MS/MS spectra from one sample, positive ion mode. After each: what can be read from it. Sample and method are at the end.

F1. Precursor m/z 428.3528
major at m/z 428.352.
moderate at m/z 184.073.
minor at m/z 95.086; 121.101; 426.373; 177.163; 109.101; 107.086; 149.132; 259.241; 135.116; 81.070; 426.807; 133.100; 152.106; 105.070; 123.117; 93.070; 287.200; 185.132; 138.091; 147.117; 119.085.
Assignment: By mass alone: 149.132 C11H17+, 147.117 C11H15+, 109.101 C8H13+, 107.086 C8H11+, 105.070 C8H9+, 95.086 C7H11+, 93.070 C7H9+, 81.070 C6H9+. Retention time: 17.3 min.

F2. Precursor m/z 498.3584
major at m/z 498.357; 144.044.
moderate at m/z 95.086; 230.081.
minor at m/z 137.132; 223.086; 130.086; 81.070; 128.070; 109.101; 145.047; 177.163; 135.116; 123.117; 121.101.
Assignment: Best ion formula, uncertain: C31H48NO4+. This scan alone may not settle the call. (p = 0.90). Retention time: 17.1 min.
Peaks:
  498.357 = C31H48NO4+ (precursor)
  230.081 = C13H12NO3+
  177.163 = C13H21+
  144.044 = C9H6NO+
  130.086 = C6H12NO2+
  128.070 = C6H10NO2+
  109.101 = C8H13+
  95.086 = C7H11+
  81.070 = C6H9+

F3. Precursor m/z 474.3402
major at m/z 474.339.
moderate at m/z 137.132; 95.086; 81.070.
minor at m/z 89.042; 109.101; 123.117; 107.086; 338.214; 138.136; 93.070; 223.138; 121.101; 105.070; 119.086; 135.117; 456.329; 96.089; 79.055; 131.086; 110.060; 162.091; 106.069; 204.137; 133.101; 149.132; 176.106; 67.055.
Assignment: Formula candidates: C29H48NO2S+ 0.30. By mass alone: 131.086 C10H11+, 119.086 C9H11+, 109.101 C8H13+, 107.086 C8H11+, 105.070 C8H9+, 95.086 C7H11+, 93.070 C7H9+, 81.070 C6H9+, 79.055 C6H7+. Retention time: 17.3 min.

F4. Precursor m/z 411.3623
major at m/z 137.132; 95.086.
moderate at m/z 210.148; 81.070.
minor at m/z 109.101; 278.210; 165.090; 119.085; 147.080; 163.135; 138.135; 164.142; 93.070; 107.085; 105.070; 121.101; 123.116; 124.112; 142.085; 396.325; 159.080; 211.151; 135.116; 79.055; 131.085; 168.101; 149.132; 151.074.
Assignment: Best ion formula, uncertain: C29H47O+. (p = 0.52). Retention time: 17.2 min.
Peaks:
  147.080 = C10H11O+
  119.085 = C9H11+
  109.101 = C8H13+
  107.085 = C8H11+
  105.070 = C8H9+
  95.086 = C7H11+
  93.070 = C7H9+
  81.070 = C6H9+

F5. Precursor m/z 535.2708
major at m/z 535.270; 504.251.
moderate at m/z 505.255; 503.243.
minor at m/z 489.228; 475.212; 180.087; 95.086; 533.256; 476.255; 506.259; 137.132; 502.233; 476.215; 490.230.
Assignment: Ion C33H35N4O3+, likely [M+H]+ of C33H34N4O3; structure open. Class: Tetrapyrroles and derivatives. (p = 0.84). Retention time: 17.4 min.
Peaks:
  535.270 = C33H35N4O3+ (precursor)
  503.243 = C32H31N4O2+ (loss of CH4O)
  489.228 = C31H29N4O2+ (loss of C2H6O)
  475.212 = C30H27N4O2+ (loss of C3H8O)
  95.086 = C7H11+
Possible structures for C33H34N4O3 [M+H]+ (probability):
  C=Cc1c2[nH]c(c1C)C=C1NC(=C3c4[nH]c(c(C)c4C(=O)C3C(=O)[O+]=C)C=c3[n-]c(c(C)c3CC)=C2)C(C)C1C 0.10
  none of these 0.90

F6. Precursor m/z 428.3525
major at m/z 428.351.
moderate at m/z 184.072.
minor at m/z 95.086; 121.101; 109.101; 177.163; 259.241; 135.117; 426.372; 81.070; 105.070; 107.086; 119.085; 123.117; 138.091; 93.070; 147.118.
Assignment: By mass alone: 119.085 C9H11+, 109.101 C8H13+, 107.086 C8H11+, 105.070 C8H9+, 95.086 C7H11+, 93.070 C7H9+, 81.070 C6H9+. Retention time: 17.3 min.

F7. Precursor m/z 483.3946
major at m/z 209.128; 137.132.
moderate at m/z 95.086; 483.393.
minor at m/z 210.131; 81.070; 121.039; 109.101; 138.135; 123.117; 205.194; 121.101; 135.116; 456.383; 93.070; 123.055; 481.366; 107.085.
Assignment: Formula candidates: C31H51N2O2+ 0.58. The first would be C31H50N2O2 as [M+H]+. If C31H51N2O2+: fragments: 209.128 C11H17N2O2+, 121.039 C6H5N2O+, 109.101 C8H13+, 95.086 C7H11+, 81.070 C6H9+. Retention time: 17.4 min.

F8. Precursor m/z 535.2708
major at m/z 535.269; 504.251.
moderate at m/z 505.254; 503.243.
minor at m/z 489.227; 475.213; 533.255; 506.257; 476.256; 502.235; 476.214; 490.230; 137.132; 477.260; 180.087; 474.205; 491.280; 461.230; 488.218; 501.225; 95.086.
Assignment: Ion C33H35N4O3+, likely [M+H]+ of C33H34N4O3; structure open. Class: Tetrapyrroles and derivatives. (p = 0.85). Retention time: 17.4 min.
Peaks:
  535.269 = C33H35N4O3+ (precursor)
  503.243 = C32H31N4O2+ (loss of CH4O)
  489.227 = C31H29N4O2+ (loss of C2H6O)
  475.213 = C30H27N4O2+ (loss of C3H8O)
Possible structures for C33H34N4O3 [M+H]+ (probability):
  C=Cc1c2[nH]c(c1C)C=C1NC(=C3c4[nH]c(c(C)c4C(=O)C3C(=O)[O+]=C)C=c3[n-]c(c(C)c3CC)=C2)C(C)C1C 0.10
  none of these 0.90

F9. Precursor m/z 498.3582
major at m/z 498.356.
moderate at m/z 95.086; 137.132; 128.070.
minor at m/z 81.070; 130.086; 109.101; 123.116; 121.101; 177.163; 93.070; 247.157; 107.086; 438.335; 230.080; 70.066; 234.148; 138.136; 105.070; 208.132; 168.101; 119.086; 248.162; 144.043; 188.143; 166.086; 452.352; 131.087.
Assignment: Ion C31H48NO4+, likely [M+H]+ of C31H47NO4; structure open. (p = 0.74). Retention time: 17.2 min.
Peaks:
  498.356 = C31H48NO4+ (precursor)
  452.352 = C30H46NO2+ (loss of CH2O2)
  438.335 = C29H44NO2+ (loss of C2H4O2)
  234.148 = C14H20NO2+
  230.080 = C13H12NO3+
  208.132 = C12H18NO2+
  188.143 = C13H18N+
  177.163 = C13H21+
  168.101 = C9H14NO2+
  166.086 = C9H12NO2+
  144.043 = C9H6NO+
  130.086 = C6H12NO2+
  128.070 = C6H10NO2+
  119.086 = C9H11+
  109.101 = C8H13+
  107.086 = C8H11+
  105.070 = C8H9+
  95.086 = C7H11+
  93.070 = C7H9+
  81.070 = C6H9+
  70.066 = C4H8N+

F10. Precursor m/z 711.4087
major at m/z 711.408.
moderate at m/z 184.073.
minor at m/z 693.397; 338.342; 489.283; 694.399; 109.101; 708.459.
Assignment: Formula candidates: C36H59N2O12+ 0.11. Losses from the precursor: H2O to 693.397. By mass alone: 109.101 C8H13+. Retention time: 17.1 min.

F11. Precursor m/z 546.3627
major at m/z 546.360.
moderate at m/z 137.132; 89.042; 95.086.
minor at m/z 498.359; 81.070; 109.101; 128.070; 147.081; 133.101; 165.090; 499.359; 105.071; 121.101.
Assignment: Losses from the precursor: CH4S to 498.359. By mass alone: 109.101 C8H13+, 105.071 C8H9+, 95.086 C7H11+, 81.070 C6H9+. Retention time: 17.3 min.

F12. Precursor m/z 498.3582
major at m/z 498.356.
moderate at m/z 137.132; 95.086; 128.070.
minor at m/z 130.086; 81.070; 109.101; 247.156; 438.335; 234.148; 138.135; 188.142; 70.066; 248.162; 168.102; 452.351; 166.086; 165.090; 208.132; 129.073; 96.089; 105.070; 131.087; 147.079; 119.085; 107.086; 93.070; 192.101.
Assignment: Ion C31H48NO4+, likely [M+H]+ of C31H47NO4; structure open. (p = 0.74). Retention time: 17.2 min.
Peaks:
  498.356 = C31H48NO4+ (precursor)
  452.351 = C30H46NO2+ (loss of CH2O2)
  438.335 = C29H44NO2+ (loss of C2H4O2)
  248.162 = C15H22NO2+
  234.148 = C14H20NO2+
  208.132 = C12H18NO2+
  192.101 = C11H14NO2+
  188.142 = C13H18N+
  168.102 = C9H14NO2+
  166.086 = C9H12NO2+
  165.090 = C10H13O2+
  147.079 = C10H11O+
  130.086 = C6H12NO2+
  128.070 = C6H10NO2+
  119.085 = C9H11+
  109.101 = C8H13+
  107.086 = C8H11+
  105.070 = C8H9+
  95.086 = C7H11+
  93.070 = C7H9+
  81.070 = C6H9+
  70.066 = C4H8N+

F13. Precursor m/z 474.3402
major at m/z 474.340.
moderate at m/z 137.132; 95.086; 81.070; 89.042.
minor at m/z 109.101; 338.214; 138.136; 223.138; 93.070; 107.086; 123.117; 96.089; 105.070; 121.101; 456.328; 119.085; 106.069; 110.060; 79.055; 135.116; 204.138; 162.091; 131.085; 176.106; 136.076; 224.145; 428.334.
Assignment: Formula candidates: C29H48NO2S+ 0.30. By mass alone: 119.085 C9H11+, 109.101 C8H13+, 107.086 C8H11+, 105.070 C8H9+, 95.086 C7H11+, 93.070 C7H9+, 81.070 C6H9+, 79.055 C6H7+. Retention time: 17.3 min.

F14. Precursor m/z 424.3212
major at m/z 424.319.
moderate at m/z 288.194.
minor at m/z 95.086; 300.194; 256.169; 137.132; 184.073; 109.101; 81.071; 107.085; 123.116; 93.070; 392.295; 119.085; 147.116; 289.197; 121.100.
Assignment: Formula candidates: C28H42NO2+ 0.80. If C28H42NO2+: assigned ions: 392.295 C27H38NO+, 300.194 C19H26NO2+, 288.194 C18H26NO2+, 256.169 C17H22NO+, 147.116 C11H15+, 119.085 C9H11+, 109.101 C8H13+, 107.085 C8H11+, 95.086 C7H11+, 93.070 C7H9+, 81.071 C6H9+. Losses from the precursor: CH4O to 392.295. Retention time: 17.2 min.

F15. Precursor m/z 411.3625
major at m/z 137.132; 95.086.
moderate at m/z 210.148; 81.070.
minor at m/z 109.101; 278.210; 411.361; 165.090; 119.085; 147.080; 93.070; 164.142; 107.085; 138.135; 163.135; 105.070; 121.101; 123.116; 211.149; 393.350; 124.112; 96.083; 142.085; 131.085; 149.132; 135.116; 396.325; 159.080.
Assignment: The ion is C29H47O+. This scan alone may not settle the call. (p = 0.96). Retention time: 17.2 min.
Peaks:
  411.361 = C29H47O+ (precursor)
  147.080 = C10H11O+
  119.085 = C9H11+
  109.101 = C8H13+
  107.085 = C8H11+
  105.070 = C8H9+
  95.086 = C7H11+
  93.070 = C7H9+
  81.070 = C6H9+

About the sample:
Organism or sample type: Tethya (sponge)
Study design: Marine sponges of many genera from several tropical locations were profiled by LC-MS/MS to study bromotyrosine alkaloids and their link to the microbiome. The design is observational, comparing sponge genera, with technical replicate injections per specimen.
Preparation in this study: Freeze-dried sponge tissue extracted in dichloromethane-methanol 1:1, resuspended in methanol; C18 reversed-phase UPLC, Bruker ImpactII Qq-TOF, positive ESI, data-dependent MS/MS.
Sample: method: C18 reversed phase, positive ESI, Bruker ImpactII Qq-TOF; material: frozen sponge tissue; extract: dichloromethane-methanol (1:1); setting: Solomon Islands
Dataset: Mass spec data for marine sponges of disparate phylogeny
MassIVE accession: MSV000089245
